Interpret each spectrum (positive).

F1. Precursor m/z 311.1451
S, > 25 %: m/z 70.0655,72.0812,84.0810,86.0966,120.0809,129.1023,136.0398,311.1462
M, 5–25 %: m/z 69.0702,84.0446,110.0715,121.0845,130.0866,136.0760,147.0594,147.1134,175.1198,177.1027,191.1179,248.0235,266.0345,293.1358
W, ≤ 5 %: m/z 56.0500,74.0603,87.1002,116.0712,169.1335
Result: Small ions: 147.1134 C6H15N2O2+, 130.0866 C6H12NO2+, 129.1023 C6H13N2O+, 110.0715 C5H8N3+, 86.0966 C5H12N+, 84.0810 C5H10N+, 84.0446 C4H6NO+, 72.0812 C4H10N+, 70.0655 C4H8N+, 69.0702 C5H9+. Possible markers: 86.0966 (leucine or isoleucine immonium), 84.0810 (lysine or pipecolate immonium), 70.0655 (proline immonium). Eluted at 2.3 min.

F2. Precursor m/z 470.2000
S, > 25 %: m/z 70.0656 [C4H8N+],72.0812 [C4H10N+],84.0810 [C5H10N+],86.0966 [C5H12N+],110.0714 [C5H8N3+],129.1024 [C6H13N2O+],136.0760 [C8H10NO+],226.0807 [C7H13N3NaO4+],323.1324 [C12H20N4NaO5+],470.2013 [precursor]
M, 5–25 %: m/z 84.0446 [C4H6NO+],116.0708 [C5H10NO2+],120.0809 [C8H10N+],130.0864 [C6H12NO2+],147.1129 [C6H15N2O2+],165.0269 [C5H6N2NaO3+],166.0616 [C7H8N3O2+],178.1346 [C10H16N3+],208.0698 [C7H11N3NaO3+],212.1033 [C9H14N3O3+],223.1089,223.1554,234.1241 [C12H16N3O2+],251.1504
W, ≤ 5 %: m/z 104.0530,157.1337 [C8H17N2O+],183.1499 [C10H19N2O+],244.1666
Result: Ion formula probably C21H29N5NaO6+. Another ion of the same compound would help confirm this. Confidence 0.69. Eluted at 2.4 min.

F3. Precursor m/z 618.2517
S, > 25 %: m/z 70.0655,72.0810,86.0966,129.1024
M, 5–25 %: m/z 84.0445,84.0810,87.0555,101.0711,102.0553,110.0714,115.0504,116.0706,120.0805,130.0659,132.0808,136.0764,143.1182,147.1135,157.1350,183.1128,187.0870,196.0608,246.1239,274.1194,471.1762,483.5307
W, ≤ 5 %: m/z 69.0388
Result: Small ions: 143.1182 C7H15N2O+, 136.0764 C8H10NO+, 132.0808 C9H10N+, 130.0659 C9H8N+, 129.1024 C6H13N2O+, 120.0805 C8H10N+, 116.0706 C5H10NO2+, 115.0504 C4H7N2O2+, 110.0714 C5H8N3+, 102.0553 C4H8NO2+, 101.0711 C4H9N2O+, 87.0555 C3H7N2O+, 86.0966 C5H12N+, 84.0810 C5H10N+, 84.0445 C4H6NO+, 72.0810 C4H10N+, 70.0655 C4H8N+. Possible markers: 110.0714 (histidine immonium), 86.0966 (leucine or isoleucine immonium), 84.0810 (lysine or pipecolate immonium). Eluted at 2.4 min.

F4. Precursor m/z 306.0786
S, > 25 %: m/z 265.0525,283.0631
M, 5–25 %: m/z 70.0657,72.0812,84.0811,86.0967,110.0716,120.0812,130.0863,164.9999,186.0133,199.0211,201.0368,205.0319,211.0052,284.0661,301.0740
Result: Probably not a sample metabolite as such: iron adduct ion, FeC14H20NO3+. Confidence 0.67. Eluted at 2.5 min.

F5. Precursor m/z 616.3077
S, > 25 %: m/z 70.0655 [C4H8N+],72.0811 [C4H10N+],86.0966 [C5H12N+],110.0714 [C5H8N3+],129.1025 [C6H13N2O+],136.0759 [C8H10NO+],230.1140 [C9H16N3O4+]
M, 5–25 %: m/z 84.0447 [C4H6NO+],84.0809 [C5H10N+],87.0554 [C3H7N2O+],101.0710 [C4H9N2O+],102.0551 [C4H8NO2+],104.0533,120.0809 [C8H10N+],130.0860 [C6H12NO2+],141.1024 [C7H13N2O+],143.1177 [C7H15N2O+],147.1129 [C6H15N2O2+],157.0978 [C7H13N2O2+],157.1340 [C8H17N2O+],169.1338 [C9H17N2O+],171.1126 [C8H15N2O2+],173.1283 [C8H17N2O2+],185.0916 [C8H13N2O3+],201.1239 [C9H17N2O3+],213.0872 [C9H13N2O4+],243.1340 [C11H19N2O4+],317.1456 [C12H21N4O6+]
Result: Ion C29H42N7O8+, likely [M+H]+ of C29H41N7O8; structure open. Confidence 0.70. Eluted at 2.7 min.

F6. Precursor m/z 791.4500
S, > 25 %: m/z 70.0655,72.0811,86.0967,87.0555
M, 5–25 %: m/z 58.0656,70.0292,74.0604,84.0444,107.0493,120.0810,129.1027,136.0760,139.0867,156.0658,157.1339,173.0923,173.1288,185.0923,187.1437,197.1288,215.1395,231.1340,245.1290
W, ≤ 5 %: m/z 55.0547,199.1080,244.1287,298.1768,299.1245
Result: Small ions: 173.1288 C8H17N2O2+, 173.0923 C7H13N2O3+, 157.1339 C8H17N2O+, 156.0658 C7H10NO3+, 139.0867 C7H11N2O+, 136.0760 C8H10NO+, 129.1027 C6H13N2O+, 120.0810 C8H10N+, 107.0493 C7H7O+, 87.0555 C3H7N2O+, 86.0967 C5H12N+, 84.0444 C4H6NO+, 74.0604 C3H8NO+, 72.0811 C4H10N+, 70.0655 C4H8N+, 70.0292 C3H4NO+, 58.0656 C3H8N+. Possible markers: 86.0967 (leucine or isoleucine immonium), 70.0655 (proline immonium). Eluted at 2.8 min.

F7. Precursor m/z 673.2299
S, > 25 %: m/z 70.0656 [C4H8N+],72.0811 [C4H10N+],86.0966 [C5H12N+],116.0705 [C5H10NO2+],136.0759 [C8H10NO+],159.0922 [C10H11N2+],279.1344,285.1351,313.1302
M, 5–25 %: m/z 84.0446 [C4H6NO+],84.0811 [C5H10N+],101.0708 [C4H9N2O+],102.0549 [C4H8NO2+],120.0810 [C8H10N+],129.1024 [C6H13N2O+],130.0650 [C9H8N+],157.0758 [C10H9N2+],157.1338 [C8H17N2O+],181.0618 [C8H9N2O3+],185.1288 [C9H17N2O2+],187.0864 [C11H11N2O+],201.1235 [C9H17N2O3+],202.0980 [C11H12N3O+],204.1134 [C11H14N3O+],215.1394 [C10H19N2O3+],298.1168,315.1445,476.1941
Result: Ion C30H37N6O10S+, likely [M+H]+ of C30H36N6O10S; structure open. Confidence 0.76. Eluted at 2.8 min.

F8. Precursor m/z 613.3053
S, > 25 %: m/z 70.0655 [C4H8N+],72.0812 [C4H10N+],86.0966 [C5H12N+],136.0755 [C8H10NO+],258.1451 [C11H20N3O4+]
M, 5–25 %: m/z 74.0604 [C3H8NO+],84.0446 [C4H6NO+],84.0811 [C5H10N+],87.0557 [C3H7N2O+],88.0394 [C3H6NO2+],101.0711 [C4H9N2O+],110.0716 [C5H8N3+],116.0707 [C5H10NO2+],120.0810 [C8H10N+],129.1024 [C6H13N2O+],130.0865 [C6H12NO2+],141.1024 [C7H13N2O+],143.1185 [C7H15N2O+],169.0975 [C8H13N2O2+],171.1134 [C8H15N2O2+],187.1075 [C8H15N2O3+],197.1291 [C10H17N2O2+],201.1228 [C9H17N2O3+],242.1502 [C11H20N3O3+],451.2516,613.3077 [precursor]
W, ≤ 5 %: m/z 102.0553 [C4H8NO2+],147.1129 [C6H15N2O2+]
Result: Ion C26H46N4NaO11+, likely [M+Na]+ of C26H46N4O11; structure open. Another ion of the same compound would help confirm this. Confidence 0.71. Eluted at 2.9 min.

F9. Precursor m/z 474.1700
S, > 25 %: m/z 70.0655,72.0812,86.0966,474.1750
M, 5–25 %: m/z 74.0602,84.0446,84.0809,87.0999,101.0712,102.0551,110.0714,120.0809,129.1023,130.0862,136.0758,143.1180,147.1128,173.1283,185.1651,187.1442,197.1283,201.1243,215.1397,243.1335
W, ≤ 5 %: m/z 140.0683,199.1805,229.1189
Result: Small ions: 147.1128 C6H15N2O2+, 143.1180 C7H15N2O+, 136.0758 C8H10NO+, 129.1023 C6H13N2O+, 120.0809 C8H10N+, 110.0714 C5H8N3+, 102.0551 C4H8NO2+, 101.0712 C4H9N2O+, 86.0966 C5H12N+, 84.0809 C5H10N+, 84.0446 C4H6NO+, 74.0602 C3H8NO+, 72.0812 C4H10N+, 70.0655 C4H8N+. Possible markers: 120.0809 (phenylalanine immonium), 86.0966 (leucine or isoleucine immonium), 84.0809 (lysine or pipecolate immonium). Eluted at 2.9 min.

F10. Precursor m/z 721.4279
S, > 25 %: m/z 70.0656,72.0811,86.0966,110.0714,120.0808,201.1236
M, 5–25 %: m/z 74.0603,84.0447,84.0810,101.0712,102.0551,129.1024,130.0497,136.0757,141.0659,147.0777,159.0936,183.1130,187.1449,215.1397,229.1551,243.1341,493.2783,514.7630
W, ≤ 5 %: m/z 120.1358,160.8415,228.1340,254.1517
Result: Small ions: 141.0659 C6H9N2O2+, 130.0497 C5H8NO3+, 129.1024 C6H13N2O+, 120.0808 C8H10N+, 110.0714 C5H8N3+, 102.0551 C4H8NO2+, 101.0712 C4H9N2O+, 86.0966 C5H12N+, 84.0810 C5H10N+, 84.0447 C4H6NO+, 74.0603 C3H8NO+, 72.0811 C4H10N+, 70.0656 C4H8N+. Possible markers: 120.0808 (phenylalanine immonium), 110.0714 (histidine immonium), 86.0966 (leucine or isoleucine immonium). Eluted at 2.9 min.

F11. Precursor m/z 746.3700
S, > 25 %: m/z 70.0655 [C4H8N+],72.0811 [C4H10N+],86.0966 [C5H12N+],129.1021 [C6H13N2O+],143.1183 [C7H15N2O+],247.1124
M, 5–25 %: m/z 84.0443 [C4H6NO+],84.0810 [C5H10N+],101.0708 [C4H9N2O+],102.0551 [C4H8NO2+],104.0532 [C4H10NS+],110.0715 [C5H8N3+],120.0809 [C8H10N+],126.0552 [C6H8NO2+],136.0758 [C8H10NO+],147.1130 [C6H15N2O2+],171.1132 [C8H15N2O2+],189.1256,197.1282 [C10H17N2O2+],201.1236 [C9H17N2O3+],213.0873 [C9H13N2O4+],215.1386 [C10H19N2O3+],240.1357,243.1327,314.8047,348.1608,353.2192,721.0826
Result: Ion formula probably C32H56N7O11S+. Confidence 0.52. Eluted at 3.0 min.

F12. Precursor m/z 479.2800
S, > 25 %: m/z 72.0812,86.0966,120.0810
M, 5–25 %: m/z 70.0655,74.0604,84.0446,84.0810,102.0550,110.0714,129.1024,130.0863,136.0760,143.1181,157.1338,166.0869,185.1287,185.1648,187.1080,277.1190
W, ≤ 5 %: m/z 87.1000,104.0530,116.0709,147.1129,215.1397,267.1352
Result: Small ions: 166.0869 C9H12NO2+, 157.1338 C8H17N2O+, 143.1181 C7H15N2O+, 136.0760 C8H10NO+, 130.0863 C6H12NO2+, 129.1024 C6H13N2O+, 120.0810 C8H10N+, 110.0714 C5H8N3+, 102.0550 C4H8NO2+, 86.0966 C5H12N+, 84.0810 C5H10N+, 84.0446 C4H6NO+, 74.0604 C3H8NO+, 72.0812 C4H10N+, 70.0655 C4H8N+. Possible markers: 136.0760 (tyrosine immonium), 120.0810 (phenylalanine immonium), 86.0966 (leucine or isoleucine immonium). Eluted at 3.0 min.

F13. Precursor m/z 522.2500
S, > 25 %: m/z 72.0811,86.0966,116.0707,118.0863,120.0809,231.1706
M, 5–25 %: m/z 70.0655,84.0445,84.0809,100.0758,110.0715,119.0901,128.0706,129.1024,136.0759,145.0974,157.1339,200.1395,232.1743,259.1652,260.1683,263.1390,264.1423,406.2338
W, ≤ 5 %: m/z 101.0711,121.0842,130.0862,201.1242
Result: Small ions: 157.1339 C8H17N2O+, 145.0974 C6H13N2O2+, 136.0759 C8H10NO+, 129.1024 C6H13N2O+, 120.0809 C8H10N+, 118.0863 C5H12NO2+, 116.0707 C5H10NO2+, 110.0715 C5H8N3+, 100.0758 C5H10NO+, 86.0966 C5H12N+, 84.0809 C5H10N+, 84.0445 C4H6NO+, 72.0811 C4H10N+, 70.0655 C4H8N+. Possible markers: 136.0759 (tyrosine immonium), 120.0809 (phenylalanine immonium), 86.0966 (leucine or isoleucine immonium). Eluted at 3.0 min.

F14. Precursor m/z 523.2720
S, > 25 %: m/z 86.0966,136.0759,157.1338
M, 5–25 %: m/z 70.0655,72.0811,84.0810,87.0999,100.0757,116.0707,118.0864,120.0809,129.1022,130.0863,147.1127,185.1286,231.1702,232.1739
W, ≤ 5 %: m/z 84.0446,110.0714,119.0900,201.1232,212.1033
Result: Small ions: 157.1338 C8H17N2O+, 147.1127 C6H15N2O2+, 136.0759 C8H10NO+, 130.0863 C6H12NO2+, 120.0809 C8H10N+, 118.0864 C5H12NO2+, 116.0707 C5H10NO2+, 100.0757 C5H10NO+, 86.0966 C5H12N+, 84.0810 C5H10N+, 72.0811 C4H10N+, 70.0655 C4H8N+. Possible markers: 136.0759 (tyrosine immonium), 86.0966 (leucine or isoleucine immonium), 70.0655 (proline immonium). Eluted at 3.0 min.

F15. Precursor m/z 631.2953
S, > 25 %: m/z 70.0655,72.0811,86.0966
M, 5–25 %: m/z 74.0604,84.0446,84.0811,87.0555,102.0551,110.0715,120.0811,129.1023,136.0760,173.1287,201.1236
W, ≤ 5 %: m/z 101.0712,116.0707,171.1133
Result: Small ions: 173.1287 C8H17N2O2+, 136.0760 C8H10NO+, 129.1023 C6H13N2O+, 120.0811 C8H10N+, 110.0715 C5H8N3+, 102.0551 C4H8NO2+, 87.0555 C3H7N2O+, 86.0966 C5H12N+, 84.0811 C5H10N+, 84.0446 C4H6NO+, 74.0604 C3H8NO+, 72.0811 C4H10N+, 70.0655 C4H8N+. Possible markers: 136.0760 (tyrosine immonium), 120.0811 (phenylalanine immonium), 110.0715 (histidine immonium). Eluted at 3.1 min.

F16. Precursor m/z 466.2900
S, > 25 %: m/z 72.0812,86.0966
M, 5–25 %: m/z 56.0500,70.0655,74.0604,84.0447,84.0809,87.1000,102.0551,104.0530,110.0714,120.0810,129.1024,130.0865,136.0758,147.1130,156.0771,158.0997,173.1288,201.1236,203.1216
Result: Small ions: 173.1288 C8H17N2O2+, 156.0771 C6H10N3O2+, 147.1130 C6H15N2O2+, 136.0758 C8H10NO+, 130.0865 C6H12NO2+, 129.1024 C6H13N2O+, 120.0810 C8H10N+, 110.0714 C5H8N3+, 102.0551 C4H8NO2+, 86.0966 C5H12N+, 84.0809 C5H10N+, 84.0447 C4H6NO+, 74.0604 C3H8NO+, 72.0812 C4H10N+, 70.0655 C4H8N+, 56.0500 C3H6N+. Possible markers: 120.0810 (phenylalanine immonium), 86.0966 (leucine or isoleucine immonium), 84.0809 (lysine or pipecolate immonium). Eluted at 3.2 min.

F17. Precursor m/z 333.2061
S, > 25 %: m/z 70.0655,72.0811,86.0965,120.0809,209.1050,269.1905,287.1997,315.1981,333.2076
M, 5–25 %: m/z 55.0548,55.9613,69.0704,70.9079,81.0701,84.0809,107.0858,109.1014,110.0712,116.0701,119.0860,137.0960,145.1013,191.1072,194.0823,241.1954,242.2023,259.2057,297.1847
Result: Precursor loses 2 H2O to 297.1847, CH2O2 + H2O to 269.1905, C2H2O3 to 259.2057. Small ions: 145.1013 C11H13+, 120.0809 C8H10N+, 119.0860 C9H11+, 116.0701 C5H10NO2+, 110.0712 C5H8N3+, 109.1014 C8H13+, 107.0858 C8H11+, 86.0965 C5H12N+, 84.0809 C5H10N+, 81.0701 C6H9+, 72.0811 C4H10N+, 70.0655 C4H8N+, 69.0704 C5H9+, 55.0548 C4H7+. Possible markers: 120.0809 (phenylalanine immonium), 86.0965 (leucine or isoleucine immonium), 84.0809 (lysine or pipecolate immonium). Eluted at 3.2 min.

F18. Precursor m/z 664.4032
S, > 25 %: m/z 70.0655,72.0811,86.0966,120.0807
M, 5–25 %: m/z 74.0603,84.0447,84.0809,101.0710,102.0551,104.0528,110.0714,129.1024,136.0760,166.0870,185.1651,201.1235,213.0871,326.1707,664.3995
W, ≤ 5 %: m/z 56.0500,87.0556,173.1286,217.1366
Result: Small ions: 166.0870 C9H12NO2+, 136.0760 C8H10NO+, 129.1024 C6H13N2O+, 120.0807 C8H10N+, 110.0714 C5H8N3+, 102.0551 C4H8NO2+, 101.0710 C4H9N2O+, 86.0966 C5H12N+, 84.0809 C5H10N+, 84.0447 C4H6NO+, 74.0603 C3H8NO+, 72.0811 C4H10N+, 70.0655 C4H8N+. Possible markers: 136.0760 (tyrosine immonium), 120.0807 (phenylalanine immonium), 86.0966 (leucine or isoleucine immonium). Eluted at 3.2 min.

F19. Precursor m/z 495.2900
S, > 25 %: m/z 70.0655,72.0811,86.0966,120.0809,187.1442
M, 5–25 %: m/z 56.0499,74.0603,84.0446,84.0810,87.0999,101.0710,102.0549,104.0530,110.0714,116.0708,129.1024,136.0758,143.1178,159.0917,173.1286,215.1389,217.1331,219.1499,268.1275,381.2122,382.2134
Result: Small ions: 159.0917 C10H11N2+, 136.0758 C8H10NO+, 129.1024 C6H13N2O+, 120.0809 C8H10N+, 116.0708 C5H10NO2+, 110.0714 C5H8N3+, 102.0549 C4H8NO2+, 101.0710 C4H9N2O+, 86.0966 C5H12N+, 84.0810 C5H10N+, 84.0446 C4H6NO+, 74.0603 C3H8NO+, 72.0811 C4H10N+, 70.0655 C4H8N+, 56.0499 C3H6N+. Possible markers: 120.0809 (phenylalanine immonium), 110.0714 (histidine immonium), 86.0966 (leucine or isoleucine immonium). Formula candidates: C22H43N2O10+, score 0.13. Eluted at 3.2 min.

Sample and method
Sample origin: Mus musculus
MS platform: Q Exactive
This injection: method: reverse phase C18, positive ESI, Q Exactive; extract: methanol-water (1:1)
Title: ABX 3D Mouse Plates 1-16
Accession: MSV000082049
